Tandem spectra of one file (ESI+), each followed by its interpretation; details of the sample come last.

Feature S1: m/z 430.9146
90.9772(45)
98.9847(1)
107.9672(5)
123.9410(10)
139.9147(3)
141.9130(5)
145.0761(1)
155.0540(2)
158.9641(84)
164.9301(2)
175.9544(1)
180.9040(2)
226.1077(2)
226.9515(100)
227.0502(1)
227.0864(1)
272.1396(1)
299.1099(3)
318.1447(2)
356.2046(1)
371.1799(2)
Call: Likely inorganic or metal-containing ion. RT = 3.2 min

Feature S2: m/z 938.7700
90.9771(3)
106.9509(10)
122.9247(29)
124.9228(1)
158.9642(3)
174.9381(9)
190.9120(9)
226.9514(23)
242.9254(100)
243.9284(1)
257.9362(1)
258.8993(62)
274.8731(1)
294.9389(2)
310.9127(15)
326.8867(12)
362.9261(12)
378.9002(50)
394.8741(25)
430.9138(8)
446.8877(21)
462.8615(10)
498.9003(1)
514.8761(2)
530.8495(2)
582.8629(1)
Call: Reads as salt cluster ion (C13H13O26Na12K2+). RT = 2.9 min

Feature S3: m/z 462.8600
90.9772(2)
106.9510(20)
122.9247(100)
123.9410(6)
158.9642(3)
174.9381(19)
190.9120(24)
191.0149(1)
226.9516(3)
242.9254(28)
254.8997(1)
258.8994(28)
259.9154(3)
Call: Likely inorganic or metal-containing ion. RT = 3.1 min

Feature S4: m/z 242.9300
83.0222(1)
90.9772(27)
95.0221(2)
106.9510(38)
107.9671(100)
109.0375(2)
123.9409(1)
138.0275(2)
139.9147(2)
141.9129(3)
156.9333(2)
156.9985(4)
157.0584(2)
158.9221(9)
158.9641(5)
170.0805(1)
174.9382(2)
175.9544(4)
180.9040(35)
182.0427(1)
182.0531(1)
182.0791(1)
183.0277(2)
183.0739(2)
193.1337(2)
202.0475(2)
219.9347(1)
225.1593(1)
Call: Likely inorganic or metal-containing ion. RT = 3.2 min

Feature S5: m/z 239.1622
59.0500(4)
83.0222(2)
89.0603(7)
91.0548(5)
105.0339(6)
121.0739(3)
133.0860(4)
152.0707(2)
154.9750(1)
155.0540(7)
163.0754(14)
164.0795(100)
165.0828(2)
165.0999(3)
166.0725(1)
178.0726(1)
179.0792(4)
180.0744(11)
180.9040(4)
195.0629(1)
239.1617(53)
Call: Ion formula probably C12H24NaO3+. A better scan would help confirm this. RT = 3.3 min

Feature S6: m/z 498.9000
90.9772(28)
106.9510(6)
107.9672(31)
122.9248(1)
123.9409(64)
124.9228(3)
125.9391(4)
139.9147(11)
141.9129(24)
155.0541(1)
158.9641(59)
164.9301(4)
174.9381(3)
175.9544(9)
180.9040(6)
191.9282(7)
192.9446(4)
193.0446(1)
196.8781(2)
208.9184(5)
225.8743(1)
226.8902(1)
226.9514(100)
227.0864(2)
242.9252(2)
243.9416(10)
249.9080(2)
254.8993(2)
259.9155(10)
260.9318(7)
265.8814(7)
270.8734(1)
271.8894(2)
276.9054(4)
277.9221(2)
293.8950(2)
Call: Likely inorganic or metal-containing ion. RT = 3.2 min

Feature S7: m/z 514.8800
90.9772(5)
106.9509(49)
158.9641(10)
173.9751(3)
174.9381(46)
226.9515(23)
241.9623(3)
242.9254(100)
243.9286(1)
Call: Likely inorganic or metal-containing ion. RT = 2.8 min

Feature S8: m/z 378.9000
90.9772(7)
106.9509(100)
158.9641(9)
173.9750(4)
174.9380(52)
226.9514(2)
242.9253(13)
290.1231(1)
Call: Likely inorganic or metal-containing ion. RT = 2.8 min

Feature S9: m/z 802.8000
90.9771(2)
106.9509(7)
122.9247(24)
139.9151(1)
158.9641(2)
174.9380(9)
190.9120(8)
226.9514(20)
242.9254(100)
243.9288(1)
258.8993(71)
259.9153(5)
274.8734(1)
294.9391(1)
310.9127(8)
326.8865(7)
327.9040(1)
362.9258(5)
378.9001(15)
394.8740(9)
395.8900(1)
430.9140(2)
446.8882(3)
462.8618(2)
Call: Reads as salt cluster ion (C11H7O18F6Na8K2+). RT = 3.1 min

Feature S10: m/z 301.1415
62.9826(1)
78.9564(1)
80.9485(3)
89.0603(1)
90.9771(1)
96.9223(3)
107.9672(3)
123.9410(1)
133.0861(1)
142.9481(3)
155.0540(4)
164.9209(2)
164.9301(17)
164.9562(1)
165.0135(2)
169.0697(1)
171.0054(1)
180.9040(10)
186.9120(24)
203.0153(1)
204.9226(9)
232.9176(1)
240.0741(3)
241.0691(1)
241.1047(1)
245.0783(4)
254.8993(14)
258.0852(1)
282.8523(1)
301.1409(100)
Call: Ion formula C16H22NaO4+; adduct and structure open. This ion alone may not settle the call. RT = 3.2 min

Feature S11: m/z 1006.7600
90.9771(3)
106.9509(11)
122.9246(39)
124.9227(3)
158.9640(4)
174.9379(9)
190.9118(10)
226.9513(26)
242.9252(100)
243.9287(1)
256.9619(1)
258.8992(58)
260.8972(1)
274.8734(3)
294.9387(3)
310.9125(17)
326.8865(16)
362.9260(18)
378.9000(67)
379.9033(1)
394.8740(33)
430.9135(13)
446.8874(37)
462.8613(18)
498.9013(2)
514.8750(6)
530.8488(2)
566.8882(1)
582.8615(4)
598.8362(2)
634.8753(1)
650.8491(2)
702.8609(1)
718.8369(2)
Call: Reads as salt cluster ion (C11H18O29P2Na11K2+). RT = 2.9 min

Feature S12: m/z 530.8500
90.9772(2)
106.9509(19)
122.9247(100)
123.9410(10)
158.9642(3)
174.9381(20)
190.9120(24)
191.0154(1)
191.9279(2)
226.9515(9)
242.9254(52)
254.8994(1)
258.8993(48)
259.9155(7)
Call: Likely inorganic or metal-containing ion. RT = 3.1 min

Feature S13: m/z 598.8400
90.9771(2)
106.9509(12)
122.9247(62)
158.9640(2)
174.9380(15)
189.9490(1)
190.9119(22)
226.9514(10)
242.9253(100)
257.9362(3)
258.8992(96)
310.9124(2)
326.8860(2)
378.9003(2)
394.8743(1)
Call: Likely inorganic or metal-containing ion. RT = 2.8 min

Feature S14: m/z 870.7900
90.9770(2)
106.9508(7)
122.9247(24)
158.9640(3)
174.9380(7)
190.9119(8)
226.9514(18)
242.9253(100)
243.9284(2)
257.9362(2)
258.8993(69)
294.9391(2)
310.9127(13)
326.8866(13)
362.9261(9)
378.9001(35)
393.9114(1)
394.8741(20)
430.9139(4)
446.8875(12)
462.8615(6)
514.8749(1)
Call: Reads as salt cluster ion (C12O12F18Na5K2+). RT = 2.8 min

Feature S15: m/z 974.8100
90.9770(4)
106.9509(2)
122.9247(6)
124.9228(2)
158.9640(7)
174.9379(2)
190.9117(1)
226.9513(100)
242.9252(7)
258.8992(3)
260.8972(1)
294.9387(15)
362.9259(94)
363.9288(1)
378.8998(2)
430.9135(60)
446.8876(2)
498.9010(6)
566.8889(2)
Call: Reads as salt cluster ion (C14H10O24F6Na13+). RT = 2.9 min

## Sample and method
Source: Aspergillus nidulans
Mass spectrometer: Q Exactive
Preparation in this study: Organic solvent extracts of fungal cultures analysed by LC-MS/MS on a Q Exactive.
Strain: FGSC A4
Extract: organic solvent extract
Genotype: wild type
Project: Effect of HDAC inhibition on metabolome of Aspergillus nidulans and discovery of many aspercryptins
